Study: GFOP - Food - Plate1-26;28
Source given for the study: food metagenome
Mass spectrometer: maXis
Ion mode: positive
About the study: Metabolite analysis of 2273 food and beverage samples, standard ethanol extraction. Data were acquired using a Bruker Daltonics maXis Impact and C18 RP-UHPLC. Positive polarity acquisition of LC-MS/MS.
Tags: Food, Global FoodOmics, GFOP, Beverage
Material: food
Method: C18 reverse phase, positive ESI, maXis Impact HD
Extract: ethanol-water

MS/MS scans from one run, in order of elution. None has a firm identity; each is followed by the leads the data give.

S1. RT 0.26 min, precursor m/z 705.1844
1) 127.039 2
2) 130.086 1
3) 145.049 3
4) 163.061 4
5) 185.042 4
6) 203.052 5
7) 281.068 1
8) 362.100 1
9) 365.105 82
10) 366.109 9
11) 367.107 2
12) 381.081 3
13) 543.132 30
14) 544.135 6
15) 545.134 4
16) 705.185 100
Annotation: Ion formula probably C27H38NaO20+. Confidence 0.59.
Annotated peaks: m/z 163.061 C6H11O5+ | m/z 185.042 C6H10NaO5+ | m/z 203.052 C6H12NaO6+ | m/z 365.105 C12H22NaO11+ | m/z 543.132 C21H28NaO15+ | m/z 705.185 C27H38NaO20+ (precursor)

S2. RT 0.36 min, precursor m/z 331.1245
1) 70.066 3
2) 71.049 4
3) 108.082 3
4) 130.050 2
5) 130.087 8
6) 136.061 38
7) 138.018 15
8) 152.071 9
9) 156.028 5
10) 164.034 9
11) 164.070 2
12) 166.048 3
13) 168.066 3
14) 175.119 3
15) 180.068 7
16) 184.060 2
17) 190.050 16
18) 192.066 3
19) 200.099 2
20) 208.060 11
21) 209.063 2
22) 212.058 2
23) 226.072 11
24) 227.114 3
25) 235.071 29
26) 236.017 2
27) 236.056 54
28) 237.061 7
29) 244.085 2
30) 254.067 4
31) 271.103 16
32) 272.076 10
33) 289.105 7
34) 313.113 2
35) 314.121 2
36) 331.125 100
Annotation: Likely formula C12H18N4O7 ([M+H]+, ion C12H19N4O7+). Confidence 0.71.
Annotated peaks: m/z 70.066 C4H8N+ | m/z 71.049 C4H7O+ | m/z 108.082 C7H10N+ | m/z 130.050 C5H8NO3+ | m/z 136.061 C4H10NO4+ | m/z 138.018 C4H2N4O2+• | m/z 152.071 C8H10NO2+ | m/z 156.028 C6H6NO4+ | m/z 164.034 C8H6NO3+ | m/z 168.066 C8H10NO3+ | m/z 175.119 C6H15N4O2+ | m/z 190.050 C10H8NO3+ | m/z 192.066 C10H10NO3+ | m/z 208.060 C10H10NO4+ | m/z 226.072 C10H12NO5+ | m/z 227.114 C9H15N4O3+ | m/z 235.071 C11H11N2O4+ | m/z 254.067 C11H12NO6+ | m/z 271.103 C10H15N4O5+ | m/z 272.076 C11H14NO7+ | m/z 331.125 C12H19N4O7+ (precursor)

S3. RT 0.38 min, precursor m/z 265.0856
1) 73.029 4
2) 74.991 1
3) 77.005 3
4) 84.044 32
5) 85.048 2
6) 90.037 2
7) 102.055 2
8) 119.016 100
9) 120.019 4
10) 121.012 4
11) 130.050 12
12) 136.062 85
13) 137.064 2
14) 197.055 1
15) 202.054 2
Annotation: Likely Glutamyl-S-methylcysteine, CSCC(NC(=O)CCC(N)C(=O)O)C(=O)O (C9H16N2O5S, [M+H]+). Confidence 0.71.
Structure candidates for C9H16N2O5S [M+H]+, most likely first: Glutamyl-S-methylcysteine, CSCC(NC(=O)CCC(N)C(=O)O)C(=O)O, p=0.71 | other, p=0.29
Annotated peaks: m/z 84.044 C4H6NO+ | m/z 119.016 C4H7O2S+ (*C(CSC)C(=O)O) | m/z 130.050 C5H8NO3+ (*C(=O)CCC(N)C(=O)O)

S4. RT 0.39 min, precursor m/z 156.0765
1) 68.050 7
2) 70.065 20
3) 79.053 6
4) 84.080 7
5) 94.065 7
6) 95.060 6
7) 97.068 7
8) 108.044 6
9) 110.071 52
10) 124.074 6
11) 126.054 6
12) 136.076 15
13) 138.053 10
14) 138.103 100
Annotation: Ion formula probably C6H10N3O2+. A better scan would help confirm this.

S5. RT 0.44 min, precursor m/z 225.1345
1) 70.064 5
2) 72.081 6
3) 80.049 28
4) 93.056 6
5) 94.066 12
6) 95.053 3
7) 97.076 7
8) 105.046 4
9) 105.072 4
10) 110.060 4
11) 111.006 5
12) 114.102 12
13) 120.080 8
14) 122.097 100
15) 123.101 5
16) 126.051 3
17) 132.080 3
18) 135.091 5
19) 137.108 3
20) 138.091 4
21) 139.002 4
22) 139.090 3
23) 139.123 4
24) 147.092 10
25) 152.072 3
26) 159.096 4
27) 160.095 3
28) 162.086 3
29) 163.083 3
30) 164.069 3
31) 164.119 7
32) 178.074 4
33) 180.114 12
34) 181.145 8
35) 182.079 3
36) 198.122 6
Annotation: Likely formula C10H16N4O2 ([M+H]+, ion C10H17N4O2+). Confidence 0.80.
Annotated peaks: m/z 70.064 C4H8N+ | m/z 72.081 C4H10N+ | m/z 80.049 C5H6N+ | m/z 97.076 C5H9N2+ | m/z 114.102 C5H12N3+ | m/z 122.097 C8H12N+ | m/z 135.091 C8H11N2+ | m/z 138.091 C8H12NO+ | m/z 139.123 C8H15N2+ | m/z 147.092 C9H11N2+ | m/z 164.119 C9H14N3+ | m/z 181.145 C9H17N4+

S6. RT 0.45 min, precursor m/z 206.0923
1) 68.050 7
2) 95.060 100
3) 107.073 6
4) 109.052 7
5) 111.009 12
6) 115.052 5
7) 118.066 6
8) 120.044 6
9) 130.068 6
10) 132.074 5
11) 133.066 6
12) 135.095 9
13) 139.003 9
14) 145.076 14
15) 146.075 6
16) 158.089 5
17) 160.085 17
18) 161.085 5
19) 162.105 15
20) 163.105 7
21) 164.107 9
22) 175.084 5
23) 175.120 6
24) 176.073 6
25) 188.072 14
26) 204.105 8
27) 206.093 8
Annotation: Likely formula C10H11N3O2 ([M+H]+, ion C10H12N3O2+). Confidence 0.78.
Annotated peaks: m/z 68.050 C4H6N+ | m/z 95.060 C5H7N2+ | m/z 118.066 C8H8N+ | m/z 120.044 C7H6NO+ | m/z 145.076 C9H9N2+ | m/z 206.093 C10H12N3O2+ (precursor)

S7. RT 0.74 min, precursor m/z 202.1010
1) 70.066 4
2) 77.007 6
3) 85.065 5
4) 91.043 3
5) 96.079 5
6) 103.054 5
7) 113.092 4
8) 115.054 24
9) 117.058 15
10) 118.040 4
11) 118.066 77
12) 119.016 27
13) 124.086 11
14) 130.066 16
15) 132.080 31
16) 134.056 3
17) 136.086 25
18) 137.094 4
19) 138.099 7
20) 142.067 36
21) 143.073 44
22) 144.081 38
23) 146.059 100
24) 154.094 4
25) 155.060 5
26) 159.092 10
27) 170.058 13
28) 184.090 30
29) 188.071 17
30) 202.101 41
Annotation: Precursor loses H2O to 184.090. Low-mass fragments fit 85.065 C5H9O+.

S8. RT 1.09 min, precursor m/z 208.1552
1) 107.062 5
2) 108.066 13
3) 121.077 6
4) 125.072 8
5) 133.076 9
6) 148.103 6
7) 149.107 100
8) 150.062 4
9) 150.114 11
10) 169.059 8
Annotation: Ion formula probably C10H18N5+. The call may need more than this one scan. Confidence 0.63.
Annotated peaks: m/z 133.076 C8H9N2+ | m/z 149.107 C9H13N2+ | m/z 150.114 C9H14N2+•

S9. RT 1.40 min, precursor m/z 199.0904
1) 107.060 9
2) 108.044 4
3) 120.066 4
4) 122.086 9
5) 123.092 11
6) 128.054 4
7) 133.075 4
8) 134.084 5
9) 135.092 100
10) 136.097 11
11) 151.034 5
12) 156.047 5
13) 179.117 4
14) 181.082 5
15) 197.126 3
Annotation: Ion formula probably C9H15N2OS+. Confidence 0.56.
Annotated peaks: m/z 107.060 C6H7N2+ | m/z 108.044 C6H6NO+ | m/z 123.092 C7H11N2+ | m/z 135.092 C8H11N2+

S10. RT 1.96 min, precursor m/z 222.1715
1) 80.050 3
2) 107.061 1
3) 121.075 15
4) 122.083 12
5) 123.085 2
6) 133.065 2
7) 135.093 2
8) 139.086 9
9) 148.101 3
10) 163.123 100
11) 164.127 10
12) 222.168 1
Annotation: Ion formula probably C11H20N5+. The call may need more than this one scan. Confidence 0.83.
Annotated peaks: m/z 121.075 C7H9N2+ | m/z 122.083 C7H10N2+• | m/z 163.123 C10H15N2+

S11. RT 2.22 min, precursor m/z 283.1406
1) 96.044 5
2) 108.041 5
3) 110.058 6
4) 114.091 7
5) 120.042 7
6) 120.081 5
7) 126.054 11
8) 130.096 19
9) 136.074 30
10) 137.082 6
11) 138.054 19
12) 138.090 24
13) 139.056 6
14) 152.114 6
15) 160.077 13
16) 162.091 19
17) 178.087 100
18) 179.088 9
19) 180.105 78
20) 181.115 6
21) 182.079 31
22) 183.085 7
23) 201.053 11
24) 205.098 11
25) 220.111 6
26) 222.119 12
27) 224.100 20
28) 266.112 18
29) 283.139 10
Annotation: Low-mass fragments fit 137.082 C6H9N4+, 120.081 C8H10N+, 114.091 C6H12NO+.

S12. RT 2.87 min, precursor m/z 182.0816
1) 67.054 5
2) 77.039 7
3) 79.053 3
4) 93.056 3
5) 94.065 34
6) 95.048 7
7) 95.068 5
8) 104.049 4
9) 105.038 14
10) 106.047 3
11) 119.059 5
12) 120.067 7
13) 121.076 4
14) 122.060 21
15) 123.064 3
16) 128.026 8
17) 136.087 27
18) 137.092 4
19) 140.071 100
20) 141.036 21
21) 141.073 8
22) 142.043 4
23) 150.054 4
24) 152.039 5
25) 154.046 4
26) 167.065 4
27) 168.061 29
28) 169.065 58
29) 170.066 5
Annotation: Likely formula C9H11NO3 ([M+H]+, ion C9H12NO3+). Confidence 0.80.
Annotated peaks: m/z 67.054 C5H7+ | m/z 77.039 C6H5+ | m/z 94.065 C6H8N+ | m/z 95.048 C6H7O+ | m/z 122.060 C7H8NO+ | m/z 140.071 C7H10NO2+

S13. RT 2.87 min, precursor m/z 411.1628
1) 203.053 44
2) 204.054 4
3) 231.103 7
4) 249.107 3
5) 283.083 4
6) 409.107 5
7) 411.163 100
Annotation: Likely formula C18H28O9 ([M+Na]+, ion C18H28NaO9+). A better scan would help confirm this. Confidence 0.85.
Annotated peaks: m/z 203.053 C6H12NaO6+ | m/z 411.163 C18H28NaO9+ (precursor)

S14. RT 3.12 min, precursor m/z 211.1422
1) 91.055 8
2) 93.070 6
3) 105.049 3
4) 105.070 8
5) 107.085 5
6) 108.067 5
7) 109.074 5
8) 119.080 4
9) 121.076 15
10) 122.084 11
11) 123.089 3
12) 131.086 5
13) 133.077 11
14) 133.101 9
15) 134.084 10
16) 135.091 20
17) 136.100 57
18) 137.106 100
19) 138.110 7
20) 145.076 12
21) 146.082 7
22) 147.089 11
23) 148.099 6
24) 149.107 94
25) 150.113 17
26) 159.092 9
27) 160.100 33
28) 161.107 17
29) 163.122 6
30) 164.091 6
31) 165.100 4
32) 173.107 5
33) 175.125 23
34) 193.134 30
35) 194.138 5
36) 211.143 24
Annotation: Low-mass fragments fit 149.107 C9H13N2+, 121.076 C7H9N2+.

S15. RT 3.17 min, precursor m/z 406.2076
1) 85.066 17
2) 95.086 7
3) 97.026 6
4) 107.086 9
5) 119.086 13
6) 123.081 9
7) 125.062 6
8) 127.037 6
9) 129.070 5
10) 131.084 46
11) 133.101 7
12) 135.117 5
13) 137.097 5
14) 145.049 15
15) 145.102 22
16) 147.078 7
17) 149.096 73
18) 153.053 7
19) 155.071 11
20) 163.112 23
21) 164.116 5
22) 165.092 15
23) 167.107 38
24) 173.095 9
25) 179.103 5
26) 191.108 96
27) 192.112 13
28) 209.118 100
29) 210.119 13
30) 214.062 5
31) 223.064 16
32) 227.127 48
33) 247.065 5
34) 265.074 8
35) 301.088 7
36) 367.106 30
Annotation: Likely 12:4+3O fatty acyl hexoside, O=C(O)CC1CCC(=O)C1CC=CCCOC1OC(CO)C(O)C(O)C1O or a close isomer (C18H28O9, [M+NH4]+). Class: Fatty Acyls. Confidence 0.71.
Structure candidates for C18H28O9 [M+NH4]+, most likely first: 12:4+3O fatty acyl hexoside, O=C(O)CC1CCC(=O)C1CC=CCCOC1OC(CO)C(O)C(O)C1O, p=0.11 | CC=CC(CC1C(=O)CCC1CC(=O)O)OC1OC(CO)C(O)C(O)C1O, p=0.06 | beta-Glucopyranosyl-11-hydroxyjasmonic acid, CC(C=CCC1C(=O)CCC1CC(=O)O)OC1OC(CO)C(O)C(O)C1O, p=0.04 | O=C(O)CC1CCC(=O)C1CC=CCCOC1C(CO)OC(O)C(O)C1O, p=0.03 | other, p=0.76
Annotated peaks: m/z 95.086 C7H11+ | m/z 107.086 C8H11+ | m/z 119.086 C9H11+ | m/z 123.081 C8H11O+ | m/z 129.070 C10H9+ | m/z 133.101 C10H13+ | m/z 135.117 C10H15+ | m/z 137.097 C9H13O+ | m/z 145.049 C6H9O4+ | m/z 145.102 C11H13+ | m/z 149.096 C10H13O+ | m/z 155.071 C8H11O3+ | m/z 163.112 C11H15O+ | m/z 165.092 C10H13O2+ | m/z 167.107 C10H15O2+ | m/z 209.118 C12H17O3+ | m/z 227.127 C12H19O4+

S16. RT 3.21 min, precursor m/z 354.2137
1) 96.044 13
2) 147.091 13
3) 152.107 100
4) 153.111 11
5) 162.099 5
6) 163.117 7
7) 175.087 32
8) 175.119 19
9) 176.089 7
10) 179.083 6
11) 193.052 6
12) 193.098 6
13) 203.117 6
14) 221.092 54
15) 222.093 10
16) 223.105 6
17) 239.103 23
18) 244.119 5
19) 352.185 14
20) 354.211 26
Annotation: Tentative formulas, best first: C16H28N5O4+, score 0.28. Low-mass fragments fit 152.107 C9H14NO+, 147.091 C9H11N2+, 96.044 C5H6NO+.
